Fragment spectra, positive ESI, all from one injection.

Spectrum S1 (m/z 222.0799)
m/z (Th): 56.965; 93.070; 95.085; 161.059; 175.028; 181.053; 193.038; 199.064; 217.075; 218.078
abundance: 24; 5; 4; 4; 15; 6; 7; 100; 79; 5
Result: Probably not a sample metabolite as such: calcium adduct ion, CaC10H16NO2+. RT = 4.5 min

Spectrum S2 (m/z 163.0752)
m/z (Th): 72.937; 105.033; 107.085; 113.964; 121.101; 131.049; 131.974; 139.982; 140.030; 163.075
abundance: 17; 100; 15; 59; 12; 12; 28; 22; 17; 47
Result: Composition C10H11O2+; not identified further. This scan alone may not settle the call. RT = 4.2 min

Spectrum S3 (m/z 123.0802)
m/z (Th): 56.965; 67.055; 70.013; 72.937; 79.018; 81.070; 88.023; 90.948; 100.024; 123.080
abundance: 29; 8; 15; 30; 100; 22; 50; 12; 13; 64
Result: Likely formula C8H10O ([M+H]+, ion C8H11O+). RT = 4.4 min

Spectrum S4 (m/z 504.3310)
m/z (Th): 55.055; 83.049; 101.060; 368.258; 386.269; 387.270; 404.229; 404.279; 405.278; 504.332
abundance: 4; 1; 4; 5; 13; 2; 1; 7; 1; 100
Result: Likely formula C29H45NO6 ([M+H]+, ion C29H46NO6+). RT = 4.5 min.
Peaks:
  55.055: C4H7+
  83.049: C5H7O+
  101.060: C5H9O2+
  368.258: C24H34NO2+ (loss of C5H12O4)
  386.269: C24H36NO3+ (loss of C5H10O3)
  404.279: C24H38NO4+ (loss of C5H8O2)
  405.278: C28H37O2+ (loss of CH9NO4)
  504.332: C29H46NO6+ (precursor)

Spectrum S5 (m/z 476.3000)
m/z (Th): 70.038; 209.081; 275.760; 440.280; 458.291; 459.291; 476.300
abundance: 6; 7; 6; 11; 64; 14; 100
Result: Likely formula C27H41NO6 ([M+H]+, ion C27H42NO6+). RT = 4.5 min

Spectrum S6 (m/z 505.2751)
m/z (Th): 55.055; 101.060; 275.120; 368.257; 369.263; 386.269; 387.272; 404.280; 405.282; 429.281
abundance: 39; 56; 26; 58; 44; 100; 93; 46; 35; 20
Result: By mass alone: 101.060 C5H9O2+, 55.055 C4H7+. RT = 4.5 min

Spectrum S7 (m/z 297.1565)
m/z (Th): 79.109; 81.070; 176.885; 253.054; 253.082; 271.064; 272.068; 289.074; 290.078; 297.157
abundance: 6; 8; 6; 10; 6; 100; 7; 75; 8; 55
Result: Probably not a sample metabolite as such: magnesium adduct ion, MgC9H27N3O4S+. RT = 4.4 min

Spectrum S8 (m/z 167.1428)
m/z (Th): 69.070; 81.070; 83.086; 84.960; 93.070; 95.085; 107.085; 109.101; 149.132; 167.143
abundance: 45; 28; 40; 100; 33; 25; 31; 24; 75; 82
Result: Composition C11H19O+; not identified further. RT = 4.4 min.
Peaks:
  69.070: C5H9+ (loss of C6H10O)
  81.070: C6H9+ (loss of C5H10O)
  83.086: C6H11+ (loss of C5H8O)
  93.070: C7H9+ (loss of C4H10O)
  95.085: C7H11+ (loss of C4H8O)
  107.085: C8H11+ (loss of C3H8O)
  109.101: C8H13+ (loss of C3H6O)
  149.132: C11H17+ (loss of H2O)
  167.143: C11H19O+ (precursor)

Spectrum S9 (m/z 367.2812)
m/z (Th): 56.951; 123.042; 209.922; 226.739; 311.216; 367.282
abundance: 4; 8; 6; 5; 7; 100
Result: Ion formula probably C20H40NaO4+. This scan alone may not settle the call. RT = 4.3 min

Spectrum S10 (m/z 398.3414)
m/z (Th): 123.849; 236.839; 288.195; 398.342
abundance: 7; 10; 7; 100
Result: Ion formula probably C27H44NO+. RT = 4.6 min

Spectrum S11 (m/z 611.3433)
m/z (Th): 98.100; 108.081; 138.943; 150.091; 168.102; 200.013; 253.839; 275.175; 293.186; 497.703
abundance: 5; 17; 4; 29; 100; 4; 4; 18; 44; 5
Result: Likely formula C33H46N4O7 ([M+H]+, ion C33H47N4O7+). Likely class: Tetrapyrroles and derivatives. This scan alone may not settle the call. RT = 4.5 min.
Peaks:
  108.081: C7H10N+
  150.091: C9H12NO+
  168.102: C9H14NO2+
  275.175: C16H23N2O2+
  293.186: C16H25N2O3+

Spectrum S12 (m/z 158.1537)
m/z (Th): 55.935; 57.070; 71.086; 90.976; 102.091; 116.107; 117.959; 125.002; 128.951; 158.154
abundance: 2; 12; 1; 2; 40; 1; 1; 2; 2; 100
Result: Likely formula C9H19NO ([M+H]+, ion C9H20NO+). This scan alone may not settle the call. RT = 4.6 min.
Peaks:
  57.070: C4H9+ (loss of C5H11NO)
  102.091: C5H12NO+ (loss of C4H8)
  158.154: C9H20NO+ (precursor)
Structure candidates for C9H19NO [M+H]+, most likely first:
  3-methyl-N-(2-methylpropyl)butanamide, CC(C)CNC(=O)CC(C)C (0.05)
  N-(2-methylpropyl)pentanamide, CCCCC(=O)NCC(C)C (0.05)
  N,N-dibutylformamide, CCCCN(C=O)CCCC (0.04)
  other (0.86)

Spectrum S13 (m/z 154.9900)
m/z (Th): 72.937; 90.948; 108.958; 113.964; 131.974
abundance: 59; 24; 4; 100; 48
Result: Likely inorganic or metal-containing ion. RT = 4.5 min

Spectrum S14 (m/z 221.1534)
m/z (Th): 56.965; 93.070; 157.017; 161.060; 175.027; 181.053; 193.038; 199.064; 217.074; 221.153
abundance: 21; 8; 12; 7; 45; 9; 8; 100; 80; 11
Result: Ion formula probably C14H21O2+. Much of the strong signal is not assigned to this ion. RT = 4.5 min

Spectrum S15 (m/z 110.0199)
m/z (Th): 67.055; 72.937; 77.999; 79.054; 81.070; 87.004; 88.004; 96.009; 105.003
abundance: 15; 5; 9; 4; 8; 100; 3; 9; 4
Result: Unassigned. RT = 4.2 min

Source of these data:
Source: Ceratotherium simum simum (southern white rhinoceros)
Acquired on: Q Exactive
Health: healthy
Extract: methanol-water (1:1)
Latitude and longitude as deposited: 32.88 N, 117.23 W
Sex: female
Setting: zoo
Material: feces
Method: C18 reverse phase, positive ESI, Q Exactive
Title: SD Zoo - Rhino fecal samples 2019
